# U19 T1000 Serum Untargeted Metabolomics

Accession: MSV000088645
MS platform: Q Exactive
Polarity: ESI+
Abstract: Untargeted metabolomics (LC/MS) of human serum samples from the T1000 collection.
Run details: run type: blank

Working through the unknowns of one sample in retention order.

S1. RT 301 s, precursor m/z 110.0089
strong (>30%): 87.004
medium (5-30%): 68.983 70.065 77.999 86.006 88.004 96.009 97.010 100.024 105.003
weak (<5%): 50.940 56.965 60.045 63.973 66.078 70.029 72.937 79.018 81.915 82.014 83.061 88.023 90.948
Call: Likely magnesium adduct ion: MgC3H4NO2+. Estimated probability 0.94.

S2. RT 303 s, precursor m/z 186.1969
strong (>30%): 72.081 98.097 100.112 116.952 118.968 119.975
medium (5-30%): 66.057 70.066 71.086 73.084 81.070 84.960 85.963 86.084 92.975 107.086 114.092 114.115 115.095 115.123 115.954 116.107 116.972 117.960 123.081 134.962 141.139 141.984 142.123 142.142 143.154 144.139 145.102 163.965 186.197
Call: Likely formula C10H23N3 ([M+H]+, ion C10H24N3+).

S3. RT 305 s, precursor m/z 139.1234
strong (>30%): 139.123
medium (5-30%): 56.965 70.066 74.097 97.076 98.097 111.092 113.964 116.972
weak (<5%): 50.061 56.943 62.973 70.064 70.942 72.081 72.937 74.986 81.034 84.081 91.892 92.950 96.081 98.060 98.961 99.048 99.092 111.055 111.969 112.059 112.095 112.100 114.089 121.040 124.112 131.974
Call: Best ion formula, uncertain: C8H15N2+. This scan alone may not settle the call. Estimated probability 0.83.
Annotated peaks: m/z 139.123 precursor; m/z 111.092 C6H11N2+ loss of C2H4; m/z 99.092 C5H11N2+ loss of C3H4; m/z 98.097 C6H12N+ loss of C2H3N; m/z 97.076 C5H9N2+ loss of C3H6; m/z 96.081 C6H10N+ loss of C2H5N; m/z 84.081 C5H10N+ loss of C3H5N; m/z 74.097 C4H12N+ loss of C4H3N; m/z 72.081 C4H10N+ loss of C4H5N; m/z 70.066 C4H8N+ loss of C4H7N

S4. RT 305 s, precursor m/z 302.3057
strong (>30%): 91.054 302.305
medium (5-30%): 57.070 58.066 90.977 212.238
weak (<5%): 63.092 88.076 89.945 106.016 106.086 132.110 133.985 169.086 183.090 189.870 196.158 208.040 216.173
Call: The ion is C18H40NO2+. This scan alone may not settle the call.

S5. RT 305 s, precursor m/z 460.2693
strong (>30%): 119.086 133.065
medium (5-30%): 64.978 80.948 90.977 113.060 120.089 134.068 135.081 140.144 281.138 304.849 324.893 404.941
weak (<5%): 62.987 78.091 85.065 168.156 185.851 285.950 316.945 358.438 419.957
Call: Best ion formula, uncertain: C26H38NO6+. This scan alone may not settle the call. Estimated probability 0.76.
Annotated peaks: m/z 281.138 C15H21O5+ loss of C11H17NO; m/z 140.144 C9H18N+; m/z 135.081 C9H11O+; m/z 133.065 C9H9O+; m/z 119.086 C9H11+; m/z 113.060 C6H9O2+

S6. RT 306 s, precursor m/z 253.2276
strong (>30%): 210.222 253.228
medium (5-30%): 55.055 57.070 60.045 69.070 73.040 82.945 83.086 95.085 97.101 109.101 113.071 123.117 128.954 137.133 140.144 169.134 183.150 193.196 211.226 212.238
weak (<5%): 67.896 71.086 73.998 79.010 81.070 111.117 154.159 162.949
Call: Best ion formula, uncertain: C15H29N2O+. This scan alone may not settle the call. Estimated probability 0.78.
Annotated peaks: m/z 253.228 precursor; m/z 210.222 C14H28N+ loss of HNCO; m/z 193.196 C14H25+ loss of CH4N2O; m/z 183.150 C10H19N2O+ loss of C5H10; m/z 169.134 C9H17N2O+ loss of C6H12; m/z 154.159 C10H20N+ loss of C5H9NO; m/z 140.144 C9H18N+ loss of C6H11NO; m/z 137.133 C10H17+ loss of C5H12N2O; m/z 123.117 C9H15+ loss of C6H14N2O; m/z 113.071 C5H9N2O+ loss of C10H20; m/z 111.117 C8H15+ loss of C7H14N2O; m/z 109.101 C8H13+ loss of C7H16N2O; m/z 97.101 C7H13+ loss of C8H16N2O; m/z 95.085 C7H11+ loss of C8H18N2O; m/z 83.086 C6H11+ loss of C9H18N2O; m/z 81.070 C6H9+ loss of C9H20N2O; m/z 73.040 C2H5N2O+ loss of C13H24; m/z 71.086 C5H11+ loss of C10H18N2O; m/z 69.070 C5H9+ loss of C10H20N2O; m/z 60.045 C2H6NO+ loss of C13H23N; m/z 57.070 C4H9+ loss of C11H20N2O; m/z 55.055 C4H7+ loss of C11H22N2O

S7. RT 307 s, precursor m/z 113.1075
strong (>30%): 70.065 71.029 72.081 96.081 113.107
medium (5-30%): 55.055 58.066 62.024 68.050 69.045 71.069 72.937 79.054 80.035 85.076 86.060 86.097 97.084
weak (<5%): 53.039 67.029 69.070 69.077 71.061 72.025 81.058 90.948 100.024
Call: The ion is C6H13N2+. Estimated probability 1.00.
Annotated peaks: m/z 113.107 precursor; m/z 96.081 C6H10N+ loss of NH3; m/z 86.097 C5H12N+ loss of HCN; m/z 85.076 C4H9N2+ loss of C2H4; m/z 72.081 C4H10N+ loss of C2H3N; m/z 70.065 C4H8N+ loss of C2H5N; m/z 69.045 C3H5N2+ loss of C3H8; m/z 68.050 C4H6N+ loss of C2H7N; m/z 58.066 C3H8N+ loss of C3H5N; m/z 55.055 C4H7+ loss of C2H6N2

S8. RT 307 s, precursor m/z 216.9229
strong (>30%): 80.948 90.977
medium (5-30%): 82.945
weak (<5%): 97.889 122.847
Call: Likely salt cluster ion: C2O2ClF3Na3+. Estimated probability 0.97.

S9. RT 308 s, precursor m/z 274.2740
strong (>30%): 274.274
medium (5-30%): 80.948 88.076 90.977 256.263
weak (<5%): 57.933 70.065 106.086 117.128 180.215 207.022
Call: The ion is C16H36NO2+.

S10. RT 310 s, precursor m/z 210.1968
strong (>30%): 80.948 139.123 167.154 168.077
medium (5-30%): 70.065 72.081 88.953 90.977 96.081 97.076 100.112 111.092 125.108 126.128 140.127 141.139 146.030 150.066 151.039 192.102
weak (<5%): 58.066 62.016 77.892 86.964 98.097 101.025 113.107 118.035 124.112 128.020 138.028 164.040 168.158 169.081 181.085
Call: Best ion formula, uncertain: C12H24N3+. Estimated probability 0.58.
Annotated peaks: m/z 167.154 C10H19N2+ loss of C2H5N; m/z 141.139 C8H17N2+ loss of C4H7N; m/z 139.123 C8H15N2+ loss of C4H9N; m/z 126.128 C8H16N+ loss of C4H8N2; m/z 125.108 C7H13N2+ loss of C5H11N; m/z 111.092 C6H11N2+ loss of C6H13N; m/z 100.112 C6H14N+ loss of C6H10N2; m/z 98.097 C6H12N+ loss of C6H12N2; m/z 97.076 C5H9N2+ loss of C7H15N; m/z 96.081 C6H10N+ loss of C6H14N2; m/z 72.081 C4H10N+ loss of C8H14N2; m/z 70.065 C4H8N+ loss of C8H16N2

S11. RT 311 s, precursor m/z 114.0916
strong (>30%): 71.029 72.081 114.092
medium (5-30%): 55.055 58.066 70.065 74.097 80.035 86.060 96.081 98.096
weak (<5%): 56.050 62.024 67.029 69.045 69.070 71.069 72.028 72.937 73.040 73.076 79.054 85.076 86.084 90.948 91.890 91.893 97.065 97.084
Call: Likely formula C6H11NO ([M+H]+, ion C6H12NO+). Estimated probability 0.87.
Annotated peaks: m/z 114.092 precursor; m/z 96.081 C6H10N+ loss of H2O; m/z 86.060 C4H8NO+ loss of C2H4; m/z 72.081 C4H10N+ loss of C2H2O; m/z 70.065 C4H8N+ loss of C2H4O; m/z 58.066 C3H8N+ loss of C3H4O; m/z 55.055 C4H7+ loss of C2H5NO
Structure candidates for C6H11NO [M+H]+, most likely first: 8% 3-iminohexan-2-one, CCCC(=N)C(C)=O; 5% 2-Acetylpyrrolidine, CC(=O)C1CCCN1; 3% 5-iminohexan-2-one, CC(=N)CCC(C)=O; 84% something else

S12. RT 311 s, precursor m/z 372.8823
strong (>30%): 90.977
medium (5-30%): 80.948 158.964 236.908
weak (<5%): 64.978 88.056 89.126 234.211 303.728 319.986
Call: Likely inorganic or metal-containing ion. Estimated probability 0.80.

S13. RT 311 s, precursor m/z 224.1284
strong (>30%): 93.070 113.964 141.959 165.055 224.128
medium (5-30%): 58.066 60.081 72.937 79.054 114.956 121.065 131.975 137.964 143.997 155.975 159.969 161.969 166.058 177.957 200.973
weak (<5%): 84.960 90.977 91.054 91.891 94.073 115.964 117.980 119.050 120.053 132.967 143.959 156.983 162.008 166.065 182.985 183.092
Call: The ion is C12H18NO3+.

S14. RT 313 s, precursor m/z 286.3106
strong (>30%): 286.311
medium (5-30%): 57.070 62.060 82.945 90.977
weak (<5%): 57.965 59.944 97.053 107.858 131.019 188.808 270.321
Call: Best ion formula, uncertain: C18H40NO+. This scan alone may not settle the call.

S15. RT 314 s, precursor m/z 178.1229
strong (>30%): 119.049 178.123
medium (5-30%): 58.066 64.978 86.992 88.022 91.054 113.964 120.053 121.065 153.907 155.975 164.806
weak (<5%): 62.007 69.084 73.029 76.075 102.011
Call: The ion is C11H16NO+. This scan alone may not settle the call. Estimated probability 0.98.
Annotated peaks: m/z 178.123 precursor; m/z 121.065 C8H9O+ loss of C3H7N; m/z 119.049 C8H7O+ loss of C3H9N; m/z 91.054 C7H7+ loss of C4H9NO; m/z 58.066 C3H8N+ loss of C8H8O
Structure candidates for C11H16NO [M]+, most likely first: 30% trimethyl(phenacyl)azanium, C[N+](C)(C)CC(=O)c1ccccc1; 21% (2-formylphenyl)methyl-trimethylazanium, C[N+](C)(C)Cc1ccccc1C=O; 8% (3-formylphenyl)methyl-trimethylazanium, C[N+](C)(C)Cc1cccc(C=O)c1; 4% (4-formylphenyl)methyl-trimethylazanium, C[N+](C)(C)Cc1ccc(C=O)cc1; 37% something else

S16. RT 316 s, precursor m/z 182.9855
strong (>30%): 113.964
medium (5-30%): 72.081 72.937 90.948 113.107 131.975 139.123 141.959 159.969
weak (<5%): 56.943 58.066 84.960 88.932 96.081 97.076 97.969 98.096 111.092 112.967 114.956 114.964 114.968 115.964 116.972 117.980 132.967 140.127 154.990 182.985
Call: Likely inorganic or metal-containing ion. Estimated probability 0.80.
